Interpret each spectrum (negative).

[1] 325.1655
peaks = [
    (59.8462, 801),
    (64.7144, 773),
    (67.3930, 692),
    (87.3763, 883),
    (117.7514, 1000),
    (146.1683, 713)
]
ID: Tentative composition C17H25O6-. A better scan would help confirm this. Some main peaks are unassigned, so the spectrum may be mixed. The spectrum may be mixed. Retention 1167 s. Energy setting: 30.

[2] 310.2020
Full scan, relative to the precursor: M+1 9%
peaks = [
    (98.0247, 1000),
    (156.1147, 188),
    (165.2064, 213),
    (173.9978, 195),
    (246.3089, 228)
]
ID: Tentative composition C17H28NO4-. Estimated probability 0.57. Retention 1167 s. Energy setting: 30.

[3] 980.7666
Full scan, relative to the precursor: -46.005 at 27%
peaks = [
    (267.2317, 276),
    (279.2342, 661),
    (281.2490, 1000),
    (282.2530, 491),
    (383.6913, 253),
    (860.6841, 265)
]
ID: Tentative composition C57H107NO9P-. A better scan would help confirm this. Retention 1167 s. Energy setting: 30.

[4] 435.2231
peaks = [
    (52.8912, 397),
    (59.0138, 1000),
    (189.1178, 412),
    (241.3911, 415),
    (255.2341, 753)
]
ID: Tentative composition C20H35O10-. A better scan would help confirm this. The spectrum may be mixed. Retention 1167 s. Energy setting: 30.

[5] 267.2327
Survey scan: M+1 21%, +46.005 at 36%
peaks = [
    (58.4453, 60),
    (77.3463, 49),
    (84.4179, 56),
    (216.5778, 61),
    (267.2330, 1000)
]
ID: Ion formula C17H31O2-; adduct and structure open. Possibly formed in the source. Retention 1168 s. Energy setting: 30.

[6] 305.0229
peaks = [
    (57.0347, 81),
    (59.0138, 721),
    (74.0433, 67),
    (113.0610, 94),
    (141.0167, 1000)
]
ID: Likely salt cluster ion: C8H12O8Na3-. Estimated probability 0.97. Retention 1168 s. Energy setting: 30.

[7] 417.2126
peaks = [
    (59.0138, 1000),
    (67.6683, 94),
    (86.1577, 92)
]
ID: Ion formula C20H33O9-; adduct and structure open. A better scan would help confirm this. Estimated probability 0.95. The spectrum may be mixed. Retention 1168 s. Energy setting: 30.

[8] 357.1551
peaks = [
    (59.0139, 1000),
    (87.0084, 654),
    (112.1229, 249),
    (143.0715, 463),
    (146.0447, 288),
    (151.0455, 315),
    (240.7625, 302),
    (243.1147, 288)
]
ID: Ion formula C17H25O8-; adduct and structure open. A better scan would help confirm this. Estimated probability 0.95. The spectrum may be mixed. Retention 1169 s. Energy setting: 30.

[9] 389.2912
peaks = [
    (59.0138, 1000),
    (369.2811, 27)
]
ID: Ion formula C21H41O6-; adduct and structure open. A better scan would help confirm this. Estimated probability 0.94. The spectrum may be mixed. Retention 1169 s. Energy setting: 30.

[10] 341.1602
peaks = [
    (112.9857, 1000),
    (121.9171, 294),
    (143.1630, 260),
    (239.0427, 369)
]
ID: Tentative composition C17H25O7-. This ion alone may not settle the call. Some main peaks are unassigned, so the spectrum may be mixed. The spectrum may be mixed. Retention 1169 s. Energy setting: 30.

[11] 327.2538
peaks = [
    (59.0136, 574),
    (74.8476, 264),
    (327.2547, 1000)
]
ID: Ion formula C19H35O4-; adduct and structure open. A better scan would help confirm this. Estimated probability 0.96. The spectrum may be mixed. Retention 1169 s. Energy setting: 30.

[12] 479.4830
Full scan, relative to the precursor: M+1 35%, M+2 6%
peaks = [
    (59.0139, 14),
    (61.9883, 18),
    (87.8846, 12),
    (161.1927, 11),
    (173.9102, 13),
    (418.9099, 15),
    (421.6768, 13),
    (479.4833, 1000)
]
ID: Tentative composition C32H63O2-. Retention 1170 s. Energy setting: 30.

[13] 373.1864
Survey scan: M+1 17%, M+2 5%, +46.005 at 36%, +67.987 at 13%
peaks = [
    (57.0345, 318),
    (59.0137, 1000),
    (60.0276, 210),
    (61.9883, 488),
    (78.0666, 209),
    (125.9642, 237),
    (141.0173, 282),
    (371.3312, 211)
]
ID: Main product ions: 59.0137 C2H3O2-, 57.0345 C3H5O-. Tentative composition C18H29O8-. Some main peaks are unassigned, so the spectrum may be mixed. Retention 1170 s. Energy setting: 30.

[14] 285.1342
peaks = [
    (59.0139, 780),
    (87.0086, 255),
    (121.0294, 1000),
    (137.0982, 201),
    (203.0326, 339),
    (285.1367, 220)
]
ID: Ion formula C14H21O6-; adduct and structure open. A better scan would help confirm this. Estimated probability 0.97. The spectrum may be mixed. Retention 1170 s. Energy setting: 30.

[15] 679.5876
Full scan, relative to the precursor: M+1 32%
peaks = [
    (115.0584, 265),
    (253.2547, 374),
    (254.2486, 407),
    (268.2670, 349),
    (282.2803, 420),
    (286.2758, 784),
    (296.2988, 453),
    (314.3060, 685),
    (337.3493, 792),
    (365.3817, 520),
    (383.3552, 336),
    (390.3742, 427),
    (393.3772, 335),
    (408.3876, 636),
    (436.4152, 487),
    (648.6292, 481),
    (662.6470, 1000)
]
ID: Tentative composition C42H79O6-. A better scan would help confirm this. Some main peaks are unassigned, so the spectrum may be mixed. Retention 1170 s. Energy setting: 30.

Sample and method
Species: Caenorhabditis elegans
Mass spectrometer: Thermo Orbitrap ID-X Tribrid
Genotype: wild type
Method: negative mode lipidomics, C18
Material: whole worms (day 1 adults)
Time: day 1 adult
Medium: NGM plates with OP50, 51 mM NaCl
This injection: sample source: C.Elegans tissue
Dataset: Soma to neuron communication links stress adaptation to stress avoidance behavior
